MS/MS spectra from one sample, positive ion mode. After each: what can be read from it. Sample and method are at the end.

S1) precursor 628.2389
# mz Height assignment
1 106.0287 0.03
2 124.0393 0.08 C6H6NO2+
3 131.0488 0.04
4 137.0596 0.53 C8H9O2+
5 138.0631 0.05
6 147.0805 0.02
7 163.0754 0.27 C10H11O2+
8 164.0784 0.03
9 175.0754 1.00 C11H11O2+
10 176.0791 0.12
11 201.0914 0.03
12 250.0703 0.03
13 268.0818 0.11 C12H14NO6+
14 313.1433 0.03
15 325.1435 0.11 C20H21O4+
16 326.1465 0.03
17 343.1541 0.06 C20H23O5+
Assignment: Likely formula C32H37NO12 ([M+H]+, ion C32H38NO12+). Retention time: 3.9 min.

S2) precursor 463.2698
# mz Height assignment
1 93.0706 0.36 C7H9+
2 97.0280 0.45 C5H5O2+
3 105.0701 0.48 C8H9+
4 107.0858 0.62 C8H11+
5 109.1013 0.47 C8H13+
6 119.0853 0.86 C9H11+
7 121.1013 1.00 C9H13+
8 127.0397 0.54 C6H7O3+
9 133.1012 0.88 C10H13+
10 135.1164 0.40 C10H15+
11 145.1000 0.46
12 147.1165 0.69 C11H15+
13 149.1323 0.39 C11H17+
14 157.1024 0.36
15 159.1167 0.92 C12H15+
16 161.1328 0.63 C12H17+
17 173.1314 0.46
18 187.1493 0.54
19 189.1641 0.78 C14H21+
20 201.1647 0.44 C15H21+
21 255.2109 0.51 C19H27+
22 283.2050 0.34 C20H27O+ (C6H12O6 lost)
Assignment: Tentative composition C26H39O7+. Retention time: 4.6 min.

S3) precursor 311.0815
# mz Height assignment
1 92.0497 0.20 C6H6N+ from *c1ccc(N)cc1
2 108.0446 0.36 C6H6NO+
3 110.0597 0.03
4 125.0585 0.03
5 127.0491 0.04
6 141.0528 0.04
7 154.0611 0.10 C6H8N3O2+ from *Nc1cc(OC)nc(OC)n1
8 155.0688 0.08
9 156.0115 0.40 C6H6NO2S+ from *S(=O)(=O)c1ccc(N)cc1
10 156.0767 1.00 C6H10N3O2+ from *Nc1cc(OC)nc(OC)n1
11 157.0801 0.06
12 173.0586 0.08
13 218.0223 0.07 C6H8N3O4S+ from *S(=O)(=O)Nc1cc(OC)nc(OC)n1
14 230.0805 0.05
15 245.1031 0.11 C12H13N4O2+ (H2O2S lost)
16 311.0811 0.17 C12H15N4O4S+ precursor
Assignment: [M+H]+ of C12H14N4O4S, probably Sulfadimethoxine, COc1cc(NS(=O)(=O)c2ccc(N)cc2)nc(OC)n1. Likely class: Benzene and substituted derivatives. Retention time: 4.4 min.
Chance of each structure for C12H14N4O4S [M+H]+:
  Sulfadimethoxine, COc1cc(NS(=O)(=O)c2ccc(N)cc2)nc(OC)n1, p=0.79
  sulphamoprine, COc1cc(OC)nc(NS(=O)(=O)c2ccc(N)cc2)n1, p=0.09
  Sulfadoxine, COc1ncnc(NS(=O)(=O)c2ccc(N)cc2)c1OC, p=0.05
  other, p=0.07

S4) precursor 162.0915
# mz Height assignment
1 91.0543 0.12 C7H7+ (C3H5NO lost)
2 92.0511 0.04
3 93.0710 0.05
4 94.0670 0.04
5 105.0447 0.09
6 105.0714 0.06
7 106.0648 0.14 C7H8N+ (C3H4O lost)
8 107.0699 0.07
9 115.0549 0.06 C9H7+ (CH5NO lost)
10 117.0600 0.08
11 118.0671 0.08
12 119.0742 0.10
13 120.0813 0.55 C8H10N+ (C2H2O lost)
14 121.0834 0.04
15 134.0600 0.19 C8H8NO+ (C2H4 lost)
16 134.0954 0.07
17 135.0686 0.09 C8H9NO+•
18 136.0710 0.06
19 142.0635 0.04
20 144.0850 0.05
21 160.0748 0.05
22 162.0913 1.00 C10H12NO+ precursor
Assignment: Likely formula C10H11NO ([M+H]+, ion C10H12NO+). Retention time: 4.2 min.

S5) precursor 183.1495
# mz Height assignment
1 72.0813 1.00 C4H10N+ (C6H9NO lost)
2 73.0857 0.04
3 91.0534 0.04 C7H7+ (C3H12N2O lost)
4 95.0506 0.04
5 95.0833 0.04
6 105.0676 0.06
7 109.0720 0.05
8 119.0615 0.03
9 123.0521 0.03
10 123.0728 0.03
11 137.0706 0.35
12 138.0780 0.09
13 151.0867 0.09
14 152.0676 0.03
15 152.0932 0.20
16 153.0786 0.03
17 153.1007 0.08
18 163.0948 0.04
19 164.0697 0.03
20 181.0876 0.03
21 181.1348 0.05
Assignment: Tentative composition C10H19N2O+. This scan alone may not settle the call. Retention time: 4.1 min.

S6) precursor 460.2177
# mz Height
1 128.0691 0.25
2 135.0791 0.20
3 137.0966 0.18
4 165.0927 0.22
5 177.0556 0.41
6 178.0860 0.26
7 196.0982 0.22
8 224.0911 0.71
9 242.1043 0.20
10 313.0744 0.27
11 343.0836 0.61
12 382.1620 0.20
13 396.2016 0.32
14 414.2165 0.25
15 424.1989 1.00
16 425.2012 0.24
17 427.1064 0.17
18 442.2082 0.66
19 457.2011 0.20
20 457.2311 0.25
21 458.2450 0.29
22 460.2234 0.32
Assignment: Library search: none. No formula scored well. Losses from the precursor: CH2O2 + H2O to 396.2016. Fragments with one fitting formula: 137.0966 C9H13O+. Retention time: 3.9 min.

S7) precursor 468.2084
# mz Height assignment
1 84.0809 0.22 C5H10N+
2 95.0865 0.02 C7H11+
3 97.0293 0.03 C5H5O2+
4 127.0406 0.03
5 144.1022 0.20 C7H14NO2+
6 145.0502 0.03 C6H9O4+
7 145.1025 0.03
8 159.1156 0.04
9 174.0766 0.06 C7H12NO4+
10 174.1118 0.13 C8H16NO3+
11 177.0553 0.04 C10H9O3+
12 181.1208 0.04
13 253.2165 0.04 C16H29O2+
14 270.1322 0.05
15 271.2287 0.03
16 288.1433 0.06 C13H22NO6+ (C6H12O6 lost)
17 306.1530 0.04
18 432.1844 0.06
19 450.1978 0.25 C19H32NO11+ (H2O lost)
20 451.2030 0.04
21 466.3158 0.05
22 468.2082 1.00 C19H34NO12+ precursor
Assignment: Tentative composition C19H34NO12+. Retention time: 5.3 min.

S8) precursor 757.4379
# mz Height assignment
1 85.0296 0.04
2 115.0758 0.08 C6H11O2+
3 127.0398 0.07 C6H7O3+
4 145.0501 0.11 C6H9O4+
5 161.1330 0.10 C12H17+
6 167.1065 0.10 C10H15O2+
7 253.1954 0.25 C19H25+
8 254.2013 0.04
9 271.2068 0.48 C19H27O+
10 272.2095 0.09
11 289.2159 0.51 C19H29O2+
12 290.2187 0.13
13 301.2534 0.04 C21H33O+
14 415.3234 0.06
15 451.2710 1.00
16 452.2732 0.26
17 453.2770 0.05
18 595.3854 0.44 C33H55O9+ (C6H10O5 lost)
19 596.3879 0.17
20 754.4044 0.10
21 755.4050 0.05
22 757.4371 0.30 C39H65O14+ precursor
Assignment: Ion formula C39H65O14+; adduct and structure open. Likely class: Steroids and steroid derivatives. Retention time: 4.2 min.

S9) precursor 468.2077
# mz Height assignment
1 84.0809 0.38 C5H10N+
2 85.0285 0.05 C4H5O2+
3 85.0838 0.02
4 127.0392 0.03 C6H7O3+
5 129.0537 0.04 C6H9O3+
6 135.1150 0.01
7 144.1015 0.22 C7H14NO2+
8 145.0513 0.02
9 145.1041 0.03
10 147.0643 0.02 C6H11O4+
11 164.1069 0.03 C10H14NO+
12 252.1255 0.02
13 270.1336 0.02 C13H20NO5+ (C6H14O7 lost)
14 288.1458 0.09
15 301.1092 0.01
16 306.1538 0.06 C13H24NO7+ (C6H10O5 lost)
17 432.1852 0.03 C19H30NO10+ (2 H2O lost)
18 450.1962 0.26 C19H32NO11+ (H2O lost)
19 451.2021 0.06
20 466.2494 0.02
21 466.2819 0.02
22 468.2076 1.00 C19H34NO12+ precursor
Assignment: Tentative composition C19H34NO12+. Retention time: 4.8 min.

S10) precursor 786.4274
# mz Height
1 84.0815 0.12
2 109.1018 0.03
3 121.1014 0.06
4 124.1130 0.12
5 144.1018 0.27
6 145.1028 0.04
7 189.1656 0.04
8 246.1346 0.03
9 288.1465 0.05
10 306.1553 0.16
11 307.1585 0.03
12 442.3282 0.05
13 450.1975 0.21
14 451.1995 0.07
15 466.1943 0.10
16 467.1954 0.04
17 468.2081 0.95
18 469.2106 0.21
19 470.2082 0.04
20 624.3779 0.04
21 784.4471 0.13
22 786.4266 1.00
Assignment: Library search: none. No formula scored well. Fragments with one fitting formula: 144.1018 C7H14NO2+, 121.1014 C9H13+. Retention time: 4.7 min.

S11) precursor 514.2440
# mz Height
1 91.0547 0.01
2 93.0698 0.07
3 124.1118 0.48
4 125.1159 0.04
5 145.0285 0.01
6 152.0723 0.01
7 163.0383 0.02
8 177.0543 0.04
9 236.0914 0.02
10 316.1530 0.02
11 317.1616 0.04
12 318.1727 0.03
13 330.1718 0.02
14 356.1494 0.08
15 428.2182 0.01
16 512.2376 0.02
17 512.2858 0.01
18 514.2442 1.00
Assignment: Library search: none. No formula scored well. Fragments with one fitting formula: 124.1118 C8H14N+, 93.0698 C7H9+. Retention time: 3.8 min.

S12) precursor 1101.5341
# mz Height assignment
1 85.0287 0.11 C4H5O2+
2 127.0387 0.08 C6H7O3+
3 129.0547 0.46 C6H9O3+
4 145.0496 0.29 C6H9O4+
5 147.0653 1.00 C6H11O4+
6 148.0690 0.06
7 149.1328 0.08 C11H17+
8 161.1326 0.06 C12H17+
9 163.0604 0.29 C6H11O5+
10 163.1484 0.07 C12H19+
11 175.1484 0.05 C13H19+
12 177.1640 0.08 C13H21+
13 215.1799 0.09 C16H23+
14 255.0864 0.12 C12H15O6+
15 271.2425 0.46 C20H31+
16 272.2462 0.10
17 273.0973 0.28 C12H17O7+
18 309.1185 0.70 C12H21O9+
19 310.1217 0.10
20 325.1133 0.20 C12H21O10+
21 417.3007 0.08 C26H41O4+
22 471.1714 0.07 C18H31O14+
Assignment: Tentatively C=CC(C)(CCC=C(C)CCC=C(C)CCC=C(C)COC1OC(COC2OC(C)C(O)C(O)C2O)C(O)C(O)C1OC1OC(CO)C(O)C(O)C1O)OC1OC(CO)C(OC2OC(CO)C(O)C(O)C2O)C(O)C1O or a related isomer (C50H84O26, [M+H]+). Likely class: Prenol lipids. Retention time: 4.8 min.
Chance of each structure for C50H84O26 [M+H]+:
  C=CC(C)(CCC=C(C)CCC=C(C)CCC=C(C)COC1OC(COC2OC(C)C(O)C(O)C2O)C(O)C(O)C1OC1OC(CO)C(O)C(O)C1O)OC1OC(CO)C(O)C(O)C1OC1OC(CO)C(O)C(O)C1O, p=0.20
  Capsianoside III, C=CC(C)(CCC=C(C)CCC=C(C)CCC=C(C)COC1OC(CO)C(O)C(O)C1OC1OC(COC2OC(C)C(O)C(O)C2O)C(O)C(O)C1O)OC1OC(CO)C(O)C(O)C1OC1OC(CO)C(O)C(O)C1O, p=0.17
  C=CC(C)(CCC=C(C)CCC=C(C)CCC=C(C)COC1OC(COC2OC(C)C(O)C(O)C2O)C(O)C(O)C1OC1OC(CO)C(O)C(O)C1O)OC1OC(CO)C(OC2OC(CO)C(O)C(O)C2O)C(O)C1O, p=0.05
  C=CC(C)(CCC=C(C)CCC=C(C)C(O)CC=C(C)COC1OC(COC2OC(C)C(O)C(O)C2O)C(OC2OC(C)C(O)C(O)C2O)C(O)C1O)OC1OC(CO)C(O)C(O)C1OC1OC(CO)C(O)C(O)C1O, p=0.04
  other, p=0.54

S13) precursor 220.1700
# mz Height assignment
1 91.0546 0.05 C7H7+ (C7H15NO lost)
2 108.0826 0.05
3 118.0645 0.05 C8H8N+ (C6H14O lost)
4 120.0801 0.04 C8H10N+ (C6H12O lost)
5 122.0597 0.03
6 134.0588 0.04
7 135.0680 0.17 C8H9NO+•
8 136.0756 0.38 C8H10NO+ (C6H12 lost)
9 137.0753 0.03
10 146.0986 0.02
11 147.0660 0.03
12 148.0746 0.07
13 158.0943 0.02
14 160.0762 0.03
15 162.0909 0.04 C10H12NO+ (C4H10 lost)
16 164.1069 1.00 C10H14NO+ (C4H8 lost)
17 165.1083 0.07
18 174.0903 0.07
19 188.1081 0.04
20 202.1592 0.02
21 218.1533 0.05
22 220.1736 0.03
Assignment: Tentatively 6-Ethoxy-2,3,4-trimethyl-1,2,3,4-tetrahydroquinoline, CCOc1ccc2c(c1)C(C)CC(C)(C)N2 (C14H21NO, [M+H]+). Likely class: Quinolines and derivatives. Retention time: 4.2 min.
Chance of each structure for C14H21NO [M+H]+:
  6-Ethoxy-2,3,4-trimethyl-1,2,3,4-tetrahydroquinoline, CCOc1ccc2c(c1)C(C)CC(C)(C)N2, p=0.55
  8-ethoxy-2,2,4-trimethyl-3,4-dihydro-1H-quinoline, CCOc1cccc2c1NC(C)(C)CC2C, p=0.22
  7-ethoxy-2,2,4-trimethyl-3,4-dihydro-1H-quinoline, CCOc1ccc2c(c1)NC(C)(C)CC2C, p=0.05
  7-ethoxy-1,1,3-trimethyl-2,3-dihydroinden-4-amine, CCOc1ccc(N)c2c1C(C)(C)CC2C, p=0.04
  other, p=0.14

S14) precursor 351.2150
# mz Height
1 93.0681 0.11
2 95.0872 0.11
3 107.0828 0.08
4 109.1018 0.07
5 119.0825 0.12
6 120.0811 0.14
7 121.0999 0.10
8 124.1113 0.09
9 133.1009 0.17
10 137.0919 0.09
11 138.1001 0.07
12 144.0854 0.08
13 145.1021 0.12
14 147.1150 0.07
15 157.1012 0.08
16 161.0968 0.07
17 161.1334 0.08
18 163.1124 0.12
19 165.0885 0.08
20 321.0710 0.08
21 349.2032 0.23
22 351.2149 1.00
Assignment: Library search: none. No formula scored well. Fragments with one fitting formula: 157.1012 C12H13+, 133.1009 C10H13+, 120.0811 C8H10N+, 109.1018 C8H13+. Commonly read as 120.0811 (phenylalanine immonium), though other structures fit. Retention time: 5.0 min.

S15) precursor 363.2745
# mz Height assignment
1 81.0702 0.23 C6H9+
2 83.0857 0.18 C6H11+
3 93.0698 0.18 C7H9+
4 95.0860 0.58 C7H11+
5 97.1009 0.24 C7H13+
6 107.0855 0.24 C8H11+
7 109.1011 0.49 C8H13+
8 119.0856 0.26 C9H11+
9 121.1013 0.42 C9H13+
10 123.1172 0.20 C9H15+
11 133.1009 0.43 C10H13+
12 135.1162 0.63 C10H15+
13 139.1122 0.18 C9H15O+
14 147.1163 0.40 C11H15+
15 149.1327 0.17 C11H17+
16 151.1112 0.17 C10H15O+
17 161.1326 0.35 C12H17+
18 175.1480 0.17 C13H19+ (C6H20O6 lost)
19 217.1950 0.52 C16H25+ (C3H14O6 lost)
20 235.2057 0.44 C16H27O+ (C3H12O5 lost)
21 327.2530 1.00 C19H35O4+ (2 H2O lost)
22 328.2561 0.16
Assignment: Probably MG 16:0;O2, C19H38O6, as [M+H]+. Retention time: 5.1 min.

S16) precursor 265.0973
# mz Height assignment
1 167.0609 0.09 C11H7N2+ from *c1nccc2c1[nH]c1ccccc12
2 185.0710 0.12 C11H9N2O+ (C5H4O lost)
3 205.0759 0.04 C14H9N2+ (C2H4O2 lost)
4 206.0841 1.00 C14H10N2+•
5 207.0903 0.30
6 208.0950 0.04
7 219.0918 0.26 C15H11N2+ (CH2O2 lost)
8 220.0957 0.05
9 235.0871 0.10 C15H11N2O+ (CH2O lost)
10 247.0869 0.40 C16H11N2O+ (H2O lost)
11 248.0923 0.11
12 265.0974 0.99 C16H13N2O2+ precursor
Assignment: [M+H]+ of C16H12N2O2, probably Perlolyrine, OCc1ccc(-c2nccc3c2[nH]c2ccccc23)o1. Retention time: 3.9 min.
Chance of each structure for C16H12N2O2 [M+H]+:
  Perlolyrine, OCc1ccc(-c2nccc3c2[nH]c2ccccc23)o1, p=0.74
  other, p=0.26

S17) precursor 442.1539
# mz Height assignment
1 91.0547 0.05 C7H7+
2 121.0287 0.13 C7H5O2+
3 122.0964 0.44 C8H12N+
4 124.0380 0.02
5 124.1111 0.02
6 140.1077 0.13 C8H14NO+
7 200.9858 0.02
8 224.1643 0.40 C13H22NO2+
9 225.1667 0.07
10 258.1111 0.03
11 260.1289 0.05 C15H18NO3+ (C5H10O5S lost)
12 292.1387 0.05 C12H22NO7+ (C8H6OS lost)
13 362.1969 1.00 C20H28NO5+ (SO3 lost)
14 363.1994 0.25
15 364.2050 0.03
16 422.1720 0.03
17 422.2031 0.05
18 423.1942 0.03
19 439.1894 0.03
20 439.2208 0.03
21 440.2056 0.07
22 442.1537 0.34 C20H28NO8S+ precursor
Assignment: Likely formula C20H27NO8S ([M+H]+, ion C20H28NO8S+). Likely class: Benzene and substituted derivatives. Retention time: 4.0 min.

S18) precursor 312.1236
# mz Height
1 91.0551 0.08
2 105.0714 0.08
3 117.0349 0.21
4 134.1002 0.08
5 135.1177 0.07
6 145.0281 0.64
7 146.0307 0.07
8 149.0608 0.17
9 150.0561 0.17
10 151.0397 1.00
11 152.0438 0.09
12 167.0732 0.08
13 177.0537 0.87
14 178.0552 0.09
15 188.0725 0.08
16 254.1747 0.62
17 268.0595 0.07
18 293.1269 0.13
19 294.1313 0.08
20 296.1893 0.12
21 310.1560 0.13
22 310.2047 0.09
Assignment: Ion formula C18H18NO4+; adduct and structure open. Retention time: 3.9 min.

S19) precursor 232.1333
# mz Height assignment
1 132.0808 0.03
2 134.0957 0.04 C9H12N+ (C5H6O2 lost)
3 135.1034 0.06
4 145.1019 0.03
5 146.0956 0.05 C10H12N+ (C4H6O2 lost)
6 158.0958 0.07 C11H12N+ (C3H6O2 lost)
7 160.0750 0.03
8 161.0836 0.09
9 162.0915 0.08 C10H12NO+ (C4H6O lost)
10 174.0922 0.05 C11H12NO+ (C3H6O lost)
11 175.0990 0.16 C11H13NO+•
12 176.1068 0.14 C11H14NO+ (C3H4O lost)
13 187.1010 0.02
14 189.0785 0.34 C11H11NO2+•
15 190.0825 0.04
16 202.0891 0.02
17 203.0964 0.04
18 204.1020 1.00 C12H14NO2+ (C2H4 lost)
19 205.1059 0.08
20 217.1096 0.03
21 232.1336 0.17 C14H18NO2+ precursor
Assignment: Likely formula C14H17NO2 ([M+H]+, ion C14H18NO2+). Retention time: 5.2 min.
Chance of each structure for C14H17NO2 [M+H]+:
  6-ethoxy-2,2,4-trimethylquinolin-8-one, CCOC1=CC(=O)C2=NC(C)(C)C=C(C)C2=C1, p=0.17
  other, p=0.83

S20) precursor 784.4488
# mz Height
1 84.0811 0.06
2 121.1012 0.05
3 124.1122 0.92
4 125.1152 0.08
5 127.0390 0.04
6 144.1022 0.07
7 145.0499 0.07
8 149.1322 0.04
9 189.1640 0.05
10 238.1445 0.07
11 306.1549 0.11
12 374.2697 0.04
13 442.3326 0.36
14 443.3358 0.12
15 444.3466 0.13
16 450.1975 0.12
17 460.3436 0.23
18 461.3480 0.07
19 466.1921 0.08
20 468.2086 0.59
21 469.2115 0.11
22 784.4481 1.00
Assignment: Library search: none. No formula scored well. Losses from the precursor: C12H20O10 to 460.3436. Fragments with one fitting formula: 145.0499 C6H9O4+, 144.1022 C7H14NO2+, 124.1122 C8H14N+, 121.1012 C9H13+, 84.0811 C5H10N+. Retention time: 4.7 min.

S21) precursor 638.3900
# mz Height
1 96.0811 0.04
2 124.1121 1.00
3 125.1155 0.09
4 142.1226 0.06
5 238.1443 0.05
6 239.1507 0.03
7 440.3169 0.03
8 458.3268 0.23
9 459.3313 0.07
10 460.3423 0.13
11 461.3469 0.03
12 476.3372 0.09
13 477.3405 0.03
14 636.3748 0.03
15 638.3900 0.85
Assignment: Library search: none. No formula scored well. Losses from the precursor: C6H12O6 to 458.3268. Fragments with one fitting formula: 142.1226 C8H16NO+, 124.1121 C8H14N+. Retention time: 4.3 min.

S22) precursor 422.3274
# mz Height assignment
1 107.0860 0.09 C8H11+
2 108.0458 0.10
3 109.1019 0.13 C8H13+
4 113.0598 0.63 C6H9O2+
5 114.0626 0.08
6 119.0862 0.10 C9H11+
7 121.0995 0.12
8 124.0394 1.00 C6H6NO2+
9 125.0956 0.07 C8H13O+
10 132.1030 0.17
11 135.1171 0.07 C10H15+
12 136.0728 0.07
13 141.0554 0.07 C7H9O3+
14 147.1170 0.07 C11H15+
15 163.1129 0.08
16 173.1185 0.07
17 275.1983 0.07
18 277.1818 0.08
19 420.1914 0.10
20 420.2095 0.12
21 420.2770 0.42
22 422.3249 0.25 C25H44NO4+ precursor
Assignment: Tentative composition C25H44NO4+. Retention time: 5.3 min.
Chance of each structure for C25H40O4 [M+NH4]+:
  CC(C1CC1C(=O)O)C1CCC2C3C(O)CC4CC(O)CCC4(C)C3CCC12C, p=0.15
  other, p=0.85

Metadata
Source given for the study: food metagenome
Instrument: maXis
Run details: material: paprika_ground; method: C18 reverse phase UHPLC, ESI positive, Bruker maXis impact HD; extract: ethanol-water (19:1); food category: food_source_plant; setting: solid material, frozen
Project: GFOP - Food - Beverage - Data set 1
Tags: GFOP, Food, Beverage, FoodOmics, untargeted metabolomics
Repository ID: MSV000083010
